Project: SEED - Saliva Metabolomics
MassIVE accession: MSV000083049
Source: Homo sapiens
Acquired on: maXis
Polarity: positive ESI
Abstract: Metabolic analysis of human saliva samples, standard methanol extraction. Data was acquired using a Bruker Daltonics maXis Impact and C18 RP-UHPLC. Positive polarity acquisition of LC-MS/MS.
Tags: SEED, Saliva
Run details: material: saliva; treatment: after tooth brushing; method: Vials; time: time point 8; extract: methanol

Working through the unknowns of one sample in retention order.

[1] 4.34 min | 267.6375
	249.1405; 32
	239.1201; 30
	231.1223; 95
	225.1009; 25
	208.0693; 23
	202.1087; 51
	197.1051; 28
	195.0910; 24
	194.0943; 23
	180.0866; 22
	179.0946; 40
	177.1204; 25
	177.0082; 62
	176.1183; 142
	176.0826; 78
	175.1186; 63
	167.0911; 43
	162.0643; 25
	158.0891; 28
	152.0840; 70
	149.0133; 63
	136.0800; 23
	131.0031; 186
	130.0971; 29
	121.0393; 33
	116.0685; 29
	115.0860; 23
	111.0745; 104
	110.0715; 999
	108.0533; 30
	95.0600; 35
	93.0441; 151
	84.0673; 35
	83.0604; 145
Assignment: No confident formula. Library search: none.

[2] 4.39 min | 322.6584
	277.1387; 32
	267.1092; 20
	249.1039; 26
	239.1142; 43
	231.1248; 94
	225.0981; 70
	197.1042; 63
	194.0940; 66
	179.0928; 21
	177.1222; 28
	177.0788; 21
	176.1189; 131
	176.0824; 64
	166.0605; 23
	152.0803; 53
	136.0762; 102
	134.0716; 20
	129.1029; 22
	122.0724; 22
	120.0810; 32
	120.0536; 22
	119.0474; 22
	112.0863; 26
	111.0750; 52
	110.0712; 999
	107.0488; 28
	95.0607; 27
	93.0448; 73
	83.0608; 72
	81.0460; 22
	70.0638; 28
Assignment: Fragments with one fitting formula: 110.0712 C5H8N3+, 93.0448 C5H5N2+, 83.0608 C4H7N2+. Often a marker: 110.0712 (histidine immonium); isomers are possible. No confident formula. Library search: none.

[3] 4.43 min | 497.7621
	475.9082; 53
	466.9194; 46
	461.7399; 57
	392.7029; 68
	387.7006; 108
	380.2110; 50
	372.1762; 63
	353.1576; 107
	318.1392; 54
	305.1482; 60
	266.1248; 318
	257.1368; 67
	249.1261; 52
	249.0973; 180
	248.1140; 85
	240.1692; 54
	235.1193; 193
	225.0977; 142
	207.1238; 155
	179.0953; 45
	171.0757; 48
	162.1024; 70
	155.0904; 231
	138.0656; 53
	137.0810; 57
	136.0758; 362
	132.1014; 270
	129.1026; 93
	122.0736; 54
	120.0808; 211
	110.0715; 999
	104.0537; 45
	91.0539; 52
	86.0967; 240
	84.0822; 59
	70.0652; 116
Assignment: Fragments with one fitting formula: 162.1024 C9H12N3+, 138.0656 C6H8N3O+, 120.0808 C8H10N+, 91.0539 C7H7+, 86.0967 C5H12N+, 70.0652 C4H8N+. Often a marker: 120.0808 (phenylalanine immonium), 86.0967 (leucine or isoleucine immonium); isomers are possible. No confident formula. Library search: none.

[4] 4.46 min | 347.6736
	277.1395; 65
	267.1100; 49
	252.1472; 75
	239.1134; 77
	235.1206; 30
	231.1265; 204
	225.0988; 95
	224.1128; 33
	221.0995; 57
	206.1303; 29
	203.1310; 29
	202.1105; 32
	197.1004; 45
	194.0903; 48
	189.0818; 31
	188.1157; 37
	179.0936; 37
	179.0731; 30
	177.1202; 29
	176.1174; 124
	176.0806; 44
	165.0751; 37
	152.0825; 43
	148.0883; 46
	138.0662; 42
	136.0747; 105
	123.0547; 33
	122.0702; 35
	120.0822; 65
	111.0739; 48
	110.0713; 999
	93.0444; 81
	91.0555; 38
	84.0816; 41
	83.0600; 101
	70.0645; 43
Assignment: Fragments with one fitting formula: 110.0713 C5H8N3+, 93.0444 C5H5N2+, 83.0600 C4H7N2+. Often a marker: 110.0713 (histidine immonium); isomers are possible. No confident formula. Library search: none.

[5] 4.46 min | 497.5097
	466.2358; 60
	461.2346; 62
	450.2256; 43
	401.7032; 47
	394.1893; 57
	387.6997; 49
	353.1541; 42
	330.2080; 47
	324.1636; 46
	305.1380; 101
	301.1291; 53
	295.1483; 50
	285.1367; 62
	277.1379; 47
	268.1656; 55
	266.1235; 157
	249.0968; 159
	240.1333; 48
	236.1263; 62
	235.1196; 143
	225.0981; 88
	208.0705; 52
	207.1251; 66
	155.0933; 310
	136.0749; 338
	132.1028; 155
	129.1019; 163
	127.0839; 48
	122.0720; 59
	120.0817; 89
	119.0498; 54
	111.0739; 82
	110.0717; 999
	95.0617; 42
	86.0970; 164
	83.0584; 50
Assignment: Fragments with one fitting formula: 132.1028 C6H14NO2+, 120.0817 C8H10N+, 86.0970 C5H12N+. Often a marker: 86.0970 (leucine or isoleucine immonium); isomers are possible. No confident formula. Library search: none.

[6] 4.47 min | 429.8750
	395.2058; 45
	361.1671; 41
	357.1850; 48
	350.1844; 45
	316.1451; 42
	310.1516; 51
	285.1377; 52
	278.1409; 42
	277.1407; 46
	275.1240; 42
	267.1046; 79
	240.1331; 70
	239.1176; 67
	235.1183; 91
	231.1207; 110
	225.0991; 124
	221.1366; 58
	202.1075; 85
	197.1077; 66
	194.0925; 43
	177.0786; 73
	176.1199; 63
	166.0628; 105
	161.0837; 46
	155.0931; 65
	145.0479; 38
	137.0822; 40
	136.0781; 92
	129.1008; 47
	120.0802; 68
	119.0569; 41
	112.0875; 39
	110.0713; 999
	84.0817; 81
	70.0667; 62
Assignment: Fragments with one fitting formula: 120.0802 C8H10N+, 110.0713 C5H8N3+, 84.0817 C5H10N+. Often a marker: 110.0713 (histidine immonium); isomers are possible. No confident formula. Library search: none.

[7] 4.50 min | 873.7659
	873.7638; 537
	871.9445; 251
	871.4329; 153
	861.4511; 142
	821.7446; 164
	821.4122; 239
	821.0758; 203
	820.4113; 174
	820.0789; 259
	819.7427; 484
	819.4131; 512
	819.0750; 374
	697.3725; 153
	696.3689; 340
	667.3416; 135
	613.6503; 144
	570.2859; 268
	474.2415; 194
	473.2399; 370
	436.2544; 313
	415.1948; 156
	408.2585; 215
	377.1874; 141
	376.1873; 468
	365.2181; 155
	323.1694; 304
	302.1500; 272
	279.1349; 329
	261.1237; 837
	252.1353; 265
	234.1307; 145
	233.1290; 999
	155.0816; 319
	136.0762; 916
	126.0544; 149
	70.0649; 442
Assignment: Fragments with one fitting formula: 136.0762 C8H10NO+, 70.0649 C4H8N+. Often a marker: 136.0762 (tyrosine immonium), 70.0649 (proline immonium); isomers are possible. No confident formula. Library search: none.

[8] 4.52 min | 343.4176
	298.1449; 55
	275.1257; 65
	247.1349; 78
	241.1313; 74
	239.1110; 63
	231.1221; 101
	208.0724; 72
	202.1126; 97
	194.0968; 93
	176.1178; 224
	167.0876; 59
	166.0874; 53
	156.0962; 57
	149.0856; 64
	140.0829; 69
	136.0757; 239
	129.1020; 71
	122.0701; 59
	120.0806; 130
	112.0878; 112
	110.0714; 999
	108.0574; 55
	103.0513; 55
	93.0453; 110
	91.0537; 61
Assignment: Fragments with one fitting formula: 120.0806 C8H10N+, 110.0714 C5H8N3+, 93.0453 C5H5N2+, 91.0537 C7H7+. Often a marker: 110.0714 (histidine immonium); isomers are possible. No confident formula. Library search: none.
